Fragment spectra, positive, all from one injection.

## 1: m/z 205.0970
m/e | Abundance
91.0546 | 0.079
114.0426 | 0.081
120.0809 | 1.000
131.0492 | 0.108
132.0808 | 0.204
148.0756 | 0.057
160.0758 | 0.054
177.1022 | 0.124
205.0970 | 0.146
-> [M+H]+ of C11H12N2O2; a weak lead is O=C1CNC(=O)C(Cc2ccccc2)N1 or something close to it. Likely class: Carboxylic acids and derivatives. RT 1.6 min.
Possible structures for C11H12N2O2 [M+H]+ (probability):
- O=C1CNC(=O)C(Cc2ccccc2)N1 (58%)
- something else (42%)

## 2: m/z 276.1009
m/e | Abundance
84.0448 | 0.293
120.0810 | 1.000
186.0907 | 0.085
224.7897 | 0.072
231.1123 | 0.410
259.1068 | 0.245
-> Small ions: 120.0810 C8H10N+, 84.0448 C4H6NO+. Commonly read as 120.0810 (phenylalanine immonium), 84.0448 (glutamate or glutamine fragment), though other structures fit. RT 1.5 min.

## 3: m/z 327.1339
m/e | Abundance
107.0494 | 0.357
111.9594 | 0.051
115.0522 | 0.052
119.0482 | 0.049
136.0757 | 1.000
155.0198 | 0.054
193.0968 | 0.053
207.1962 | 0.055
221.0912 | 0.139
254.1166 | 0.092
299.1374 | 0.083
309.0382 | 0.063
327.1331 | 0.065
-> [M+H]+ of C18H18N2O4; probably O=C1NC(Cc2ccc(O)cc2)C(=O)NC1Cc1ccc(O)cc1 or a near isomer. Likely class: Carboxylic acids and derivatives. RT 1.7 min.
Possible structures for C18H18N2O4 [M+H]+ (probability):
- O=C1NC(Cc2ccc(O)cc2)C(=O)NC1Cc1ccc(O)cc1 (77%)
- something else (23%)

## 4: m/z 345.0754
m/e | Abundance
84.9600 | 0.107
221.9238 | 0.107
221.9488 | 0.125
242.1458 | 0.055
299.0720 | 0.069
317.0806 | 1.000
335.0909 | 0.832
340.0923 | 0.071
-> Tentative composition C21H13O5+. Much of the strong signal is not assigned to this ion. RT 1.7 min.

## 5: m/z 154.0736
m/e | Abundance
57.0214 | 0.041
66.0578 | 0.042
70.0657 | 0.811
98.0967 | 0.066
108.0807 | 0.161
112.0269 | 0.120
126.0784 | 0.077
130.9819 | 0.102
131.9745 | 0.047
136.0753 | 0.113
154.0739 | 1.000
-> Neutral losses: C3H6 to 112.0269. Small ions: 108.0807 C7H10N+. RT 1.6 min.

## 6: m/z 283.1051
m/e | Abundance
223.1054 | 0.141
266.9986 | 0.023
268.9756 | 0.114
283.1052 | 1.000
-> Ion formula C14H16N2NaO3+; adduct and structure open. Another ion of the same compound would help confirm this. RT 1.6 min.

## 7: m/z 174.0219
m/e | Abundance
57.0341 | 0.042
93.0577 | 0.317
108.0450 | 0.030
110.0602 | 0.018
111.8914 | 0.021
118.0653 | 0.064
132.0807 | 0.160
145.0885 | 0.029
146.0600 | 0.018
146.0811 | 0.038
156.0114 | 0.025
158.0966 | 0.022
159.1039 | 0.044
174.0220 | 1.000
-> Likely Sulfanilic acid, Nc1ccc(S(=O)(=O)O)cc1 (C6H7NO3S, [M+H]+). Likely class: Benzene and substituted derivatives. RT 1.4 min.
Possible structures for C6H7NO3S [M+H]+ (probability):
- Sulfanilic acid, Nc1ccc(S(=O)(=O)O)cc1 (72%)
- Metanilic acid, Nc1cccc(S(=O)(=O)O)c1 (11%)
- something else (17%)

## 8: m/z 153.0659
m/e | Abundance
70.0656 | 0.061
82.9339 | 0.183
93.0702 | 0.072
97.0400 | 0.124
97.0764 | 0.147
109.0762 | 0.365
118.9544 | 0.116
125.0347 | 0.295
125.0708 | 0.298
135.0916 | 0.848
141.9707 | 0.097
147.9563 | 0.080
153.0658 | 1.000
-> Ion formula C7H9N2O2+; adduct and structure open. RT 1.5 min.

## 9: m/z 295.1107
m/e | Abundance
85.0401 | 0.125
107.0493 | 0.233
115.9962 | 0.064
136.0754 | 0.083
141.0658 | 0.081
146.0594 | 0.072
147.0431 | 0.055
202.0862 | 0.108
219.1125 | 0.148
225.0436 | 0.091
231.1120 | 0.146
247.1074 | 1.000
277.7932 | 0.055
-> [M+H]+ of C14H18N2O3S; probably CSCCC1NC(=O)C(Cc2ccc(O)cc2)NC1=O or a near isomer. Likely class: Carboxylic acids and derivatives. RT 1.7 min.
Possible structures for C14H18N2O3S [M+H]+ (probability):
- CSCCC1NC(=O)C(Cc2ccc(O)cc2)NC1=O (76%)
- something else (24%)

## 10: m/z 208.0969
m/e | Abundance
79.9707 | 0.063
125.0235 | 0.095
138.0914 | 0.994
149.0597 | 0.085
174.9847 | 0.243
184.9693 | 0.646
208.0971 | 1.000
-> C11H14NO3+; most likely C11H13NO3 as [M+H]+. No structure assigned. This scan alone may not settle the call. RT 1.7 min.

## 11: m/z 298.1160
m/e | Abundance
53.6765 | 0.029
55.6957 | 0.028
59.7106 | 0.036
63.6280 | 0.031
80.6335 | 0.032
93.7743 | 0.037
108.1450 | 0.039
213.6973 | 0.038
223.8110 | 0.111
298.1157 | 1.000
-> Ion formula C14H17N3NaO3+; adduct and structure open. Another ion of the same compound would help confirm this. RT 1.7 min.

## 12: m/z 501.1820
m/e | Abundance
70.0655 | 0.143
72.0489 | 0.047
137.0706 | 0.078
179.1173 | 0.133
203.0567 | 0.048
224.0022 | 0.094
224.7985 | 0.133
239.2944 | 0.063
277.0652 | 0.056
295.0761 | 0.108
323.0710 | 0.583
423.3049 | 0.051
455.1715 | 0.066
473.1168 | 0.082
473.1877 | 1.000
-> Neutral losses: CO to 473.1877. Small ions: 137.0706 C7H9N2O+, 70.0655 C4H8N+. RT 1.6 min.

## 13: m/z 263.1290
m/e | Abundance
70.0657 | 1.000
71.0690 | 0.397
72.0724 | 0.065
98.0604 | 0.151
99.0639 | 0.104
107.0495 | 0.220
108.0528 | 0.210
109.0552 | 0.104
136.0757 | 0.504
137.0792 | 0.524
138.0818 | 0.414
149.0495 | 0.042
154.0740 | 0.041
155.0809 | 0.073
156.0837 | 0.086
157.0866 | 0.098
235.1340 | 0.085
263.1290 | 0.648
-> Small ions: 107.0495 C7H7O+, 98.0604 C5H8NO+. RT 1.5 min.

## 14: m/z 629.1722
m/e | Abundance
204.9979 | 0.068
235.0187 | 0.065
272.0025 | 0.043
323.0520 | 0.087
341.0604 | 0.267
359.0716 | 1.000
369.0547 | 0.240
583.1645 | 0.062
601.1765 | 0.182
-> Tentative formulas, best first: C28H29N4O13+ (77% of fragment height). RT 1.7 min.

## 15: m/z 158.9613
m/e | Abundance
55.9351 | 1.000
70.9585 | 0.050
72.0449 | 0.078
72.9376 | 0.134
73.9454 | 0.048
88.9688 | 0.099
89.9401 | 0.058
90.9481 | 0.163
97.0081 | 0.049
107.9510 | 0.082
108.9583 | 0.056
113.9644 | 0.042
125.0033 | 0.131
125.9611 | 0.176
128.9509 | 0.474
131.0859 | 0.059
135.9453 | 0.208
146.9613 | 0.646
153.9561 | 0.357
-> Reads as inorganic or metal-containing ion. RT 1.4 min.

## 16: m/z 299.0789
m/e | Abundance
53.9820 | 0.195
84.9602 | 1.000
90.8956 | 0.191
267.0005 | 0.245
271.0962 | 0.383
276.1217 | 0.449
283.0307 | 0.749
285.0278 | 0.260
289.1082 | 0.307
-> Tentative composition C14H16KN2O3+. Another ion of the same compound would help confirm this. RT 1.6 min.

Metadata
Sample origin: Bacillus subtilis
Instrument: Q Exactive HF
Preparation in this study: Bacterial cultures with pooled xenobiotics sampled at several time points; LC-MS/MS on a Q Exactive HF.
Time: time point 6
Method: Q Exactive HF
Dataset: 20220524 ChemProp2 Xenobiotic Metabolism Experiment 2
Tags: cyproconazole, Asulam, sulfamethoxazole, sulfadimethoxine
